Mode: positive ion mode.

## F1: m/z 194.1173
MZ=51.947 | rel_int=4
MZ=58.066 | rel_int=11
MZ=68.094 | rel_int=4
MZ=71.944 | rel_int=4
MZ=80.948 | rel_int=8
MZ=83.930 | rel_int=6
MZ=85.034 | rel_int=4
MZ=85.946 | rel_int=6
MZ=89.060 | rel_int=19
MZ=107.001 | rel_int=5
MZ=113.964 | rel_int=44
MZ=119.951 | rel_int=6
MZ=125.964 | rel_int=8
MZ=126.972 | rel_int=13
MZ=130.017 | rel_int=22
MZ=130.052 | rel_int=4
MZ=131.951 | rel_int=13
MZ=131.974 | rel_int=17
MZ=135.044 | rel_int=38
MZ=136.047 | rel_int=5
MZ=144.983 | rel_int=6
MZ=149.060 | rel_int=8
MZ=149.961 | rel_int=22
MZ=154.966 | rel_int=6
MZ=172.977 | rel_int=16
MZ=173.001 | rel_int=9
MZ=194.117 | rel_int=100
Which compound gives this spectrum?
The ion is C11H16NO2+. A better scan would help confirm this. Observed at 5.9 min.

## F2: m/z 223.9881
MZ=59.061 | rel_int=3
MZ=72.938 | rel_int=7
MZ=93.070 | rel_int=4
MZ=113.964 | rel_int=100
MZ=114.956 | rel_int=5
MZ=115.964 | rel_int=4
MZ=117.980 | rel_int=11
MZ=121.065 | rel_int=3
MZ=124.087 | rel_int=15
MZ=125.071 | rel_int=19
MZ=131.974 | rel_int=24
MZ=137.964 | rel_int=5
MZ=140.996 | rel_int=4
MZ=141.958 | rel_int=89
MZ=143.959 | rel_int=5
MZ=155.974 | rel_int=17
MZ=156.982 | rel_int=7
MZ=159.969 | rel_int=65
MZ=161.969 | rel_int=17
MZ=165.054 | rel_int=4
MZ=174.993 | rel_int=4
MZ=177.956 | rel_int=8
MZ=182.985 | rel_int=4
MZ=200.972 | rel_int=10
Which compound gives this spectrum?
Likely inorganic or metal-containing ion. (p = 0.80). Observed at 5.9 min.

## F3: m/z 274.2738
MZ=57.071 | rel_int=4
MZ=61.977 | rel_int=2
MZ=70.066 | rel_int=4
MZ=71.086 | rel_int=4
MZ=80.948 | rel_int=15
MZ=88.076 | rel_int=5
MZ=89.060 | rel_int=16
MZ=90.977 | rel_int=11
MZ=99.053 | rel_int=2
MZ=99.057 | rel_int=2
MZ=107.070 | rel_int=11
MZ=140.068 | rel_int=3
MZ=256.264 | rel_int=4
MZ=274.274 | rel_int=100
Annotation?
Main product ions: 256.264 C16H34NO+, 71.086 C5H11+, 57.071 C4H9+. The ion is C16H36NO2+. Observed at 5.9 min.

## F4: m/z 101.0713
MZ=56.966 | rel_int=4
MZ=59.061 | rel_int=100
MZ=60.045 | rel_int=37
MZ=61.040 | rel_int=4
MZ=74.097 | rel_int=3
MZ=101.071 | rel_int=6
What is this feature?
Fragments: 60.045 C2H6NO+, 59.061 C2H7N2+. Tentative composition C4H9N2O+. (p = 0.88). Observed at 6.0 min.

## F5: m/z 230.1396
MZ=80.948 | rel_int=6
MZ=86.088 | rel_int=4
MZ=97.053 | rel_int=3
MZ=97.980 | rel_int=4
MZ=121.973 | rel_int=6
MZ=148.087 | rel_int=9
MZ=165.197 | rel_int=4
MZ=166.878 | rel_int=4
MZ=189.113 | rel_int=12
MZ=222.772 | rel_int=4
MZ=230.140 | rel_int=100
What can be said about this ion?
Tentative composition C12H16N5+. A better scan would help confirm this. Observed at 6.0 min.

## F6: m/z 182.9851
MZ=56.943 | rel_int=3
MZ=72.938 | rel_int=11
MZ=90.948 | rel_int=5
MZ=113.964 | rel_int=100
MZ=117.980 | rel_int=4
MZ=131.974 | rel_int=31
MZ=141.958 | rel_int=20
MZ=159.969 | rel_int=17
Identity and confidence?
Likely inorganic or metal-containing ion. (p = 0.80). Observed at 6.0 min.

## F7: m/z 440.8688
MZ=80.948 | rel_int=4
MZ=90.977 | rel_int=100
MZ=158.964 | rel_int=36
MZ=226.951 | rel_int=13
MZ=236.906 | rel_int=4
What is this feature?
Likely inorganic or metal-containing ion. (p = 0.80). Observed at 6.0 min.

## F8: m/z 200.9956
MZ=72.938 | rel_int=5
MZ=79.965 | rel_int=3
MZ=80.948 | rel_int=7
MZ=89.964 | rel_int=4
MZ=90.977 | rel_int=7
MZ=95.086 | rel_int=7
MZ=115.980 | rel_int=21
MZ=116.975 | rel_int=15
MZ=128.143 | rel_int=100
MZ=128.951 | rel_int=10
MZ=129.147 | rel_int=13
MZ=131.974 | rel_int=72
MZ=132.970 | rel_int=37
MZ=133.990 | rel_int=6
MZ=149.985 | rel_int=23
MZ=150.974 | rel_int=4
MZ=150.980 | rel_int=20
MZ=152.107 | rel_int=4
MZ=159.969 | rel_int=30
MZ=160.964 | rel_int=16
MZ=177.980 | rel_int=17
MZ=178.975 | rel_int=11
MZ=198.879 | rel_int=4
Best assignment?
Likely inorganic or metal-containing ion. (p = 0.80). Observed at 6.0 min.

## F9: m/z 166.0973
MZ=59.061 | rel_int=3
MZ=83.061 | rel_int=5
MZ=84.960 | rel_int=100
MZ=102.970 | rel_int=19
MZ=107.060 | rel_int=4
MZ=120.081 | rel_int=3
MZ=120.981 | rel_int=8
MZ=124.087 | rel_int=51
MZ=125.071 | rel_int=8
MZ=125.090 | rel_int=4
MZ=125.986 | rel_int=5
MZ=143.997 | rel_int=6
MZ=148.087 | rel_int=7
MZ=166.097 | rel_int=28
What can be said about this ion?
Peaks explained: 148.087 C8H10N3+, 125.071 C6H9N2O+, 124.087 C6H10N3+. Ion C8H12N3O+, likely [M+H]+ of C8H11N3O; structure open. Some main peaks are unassigned, so the spectrum may be mixed. Observed at 6.0 min.

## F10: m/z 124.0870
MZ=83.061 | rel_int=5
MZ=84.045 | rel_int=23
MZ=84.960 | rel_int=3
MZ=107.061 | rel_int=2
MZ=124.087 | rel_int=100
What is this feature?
Main product ions: 107.061 C6H7N2+, 83.061 C4H7N2+. Tentative composition C6H10N3+. Observed at 6.1 min.

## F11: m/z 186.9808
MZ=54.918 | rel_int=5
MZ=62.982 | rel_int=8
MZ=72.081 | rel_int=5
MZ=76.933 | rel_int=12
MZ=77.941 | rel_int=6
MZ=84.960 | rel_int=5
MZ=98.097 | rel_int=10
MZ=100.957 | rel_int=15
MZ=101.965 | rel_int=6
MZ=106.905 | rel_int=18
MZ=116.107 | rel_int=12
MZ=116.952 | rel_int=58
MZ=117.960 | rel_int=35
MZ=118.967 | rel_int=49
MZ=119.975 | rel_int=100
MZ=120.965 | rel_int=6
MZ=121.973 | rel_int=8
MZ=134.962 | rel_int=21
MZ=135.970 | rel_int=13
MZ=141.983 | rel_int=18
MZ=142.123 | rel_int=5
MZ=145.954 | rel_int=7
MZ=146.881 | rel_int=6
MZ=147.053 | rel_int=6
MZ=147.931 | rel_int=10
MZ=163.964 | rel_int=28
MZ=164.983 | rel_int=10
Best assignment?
Likely inorganic or metal-containing ion. (p = 0.80). Observed at 6.1 min.

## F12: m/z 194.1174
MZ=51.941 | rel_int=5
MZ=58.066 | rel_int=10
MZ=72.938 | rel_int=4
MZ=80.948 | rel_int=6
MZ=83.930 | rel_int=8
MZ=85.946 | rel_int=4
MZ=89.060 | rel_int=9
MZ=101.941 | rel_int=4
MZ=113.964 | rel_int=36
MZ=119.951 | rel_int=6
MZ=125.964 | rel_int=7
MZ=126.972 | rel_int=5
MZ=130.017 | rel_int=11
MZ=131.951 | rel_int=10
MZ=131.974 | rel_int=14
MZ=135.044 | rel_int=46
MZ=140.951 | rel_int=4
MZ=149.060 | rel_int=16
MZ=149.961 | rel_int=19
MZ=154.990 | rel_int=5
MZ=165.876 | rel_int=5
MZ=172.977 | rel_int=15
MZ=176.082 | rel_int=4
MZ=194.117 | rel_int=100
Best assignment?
The ion is C11H16NO2+. A better scan would help confirm this. Observed at 6.1 min.

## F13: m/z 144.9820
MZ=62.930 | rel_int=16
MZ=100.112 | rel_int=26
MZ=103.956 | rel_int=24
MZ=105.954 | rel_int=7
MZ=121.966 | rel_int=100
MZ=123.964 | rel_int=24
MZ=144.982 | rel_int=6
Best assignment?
Likely inorganic or metal-containing ion. (p = 0.80). Observed at 6.1 min.

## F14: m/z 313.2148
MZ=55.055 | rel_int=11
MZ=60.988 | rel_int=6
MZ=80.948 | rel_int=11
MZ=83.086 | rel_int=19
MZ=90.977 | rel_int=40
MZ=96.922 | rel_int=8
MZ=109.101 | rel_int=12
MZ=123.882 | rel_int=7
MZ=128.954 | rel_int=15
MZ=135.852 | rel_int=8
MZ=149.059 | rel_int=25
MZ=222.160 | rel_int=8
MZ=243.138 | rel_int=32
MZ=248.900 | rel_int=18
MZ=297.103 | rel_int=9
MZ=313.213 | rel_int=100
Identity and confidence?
By mass alone: 109.101 C8H13+, 83.086 C6H11+. Observed at 6.1 min.

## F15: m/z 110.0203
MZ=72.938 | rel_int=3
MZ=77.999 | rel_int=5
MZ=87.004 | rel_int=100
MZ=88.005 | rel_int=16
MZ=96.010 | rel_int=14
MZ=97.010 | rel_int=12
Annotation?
Likely magnesium adduct ion: MgC2H4N3O+. A better scan would help confirm this. (p = 0.89). Observed at 6.1 min.

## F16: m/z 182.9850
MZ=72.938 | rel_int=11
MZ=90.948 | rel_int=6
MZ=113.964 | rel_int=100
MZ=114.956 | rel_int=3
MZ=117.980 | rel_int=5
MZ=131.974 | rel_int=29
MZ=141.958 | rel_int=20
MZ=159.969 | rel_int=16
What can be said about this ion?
Likely inorganic or metal-containing ion. (p = 0.80). Observed at 6.1 min.

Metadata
Species: Homo sapiens
Mass spectrometer: Q Exactive
Material: blood plasma
Dataset: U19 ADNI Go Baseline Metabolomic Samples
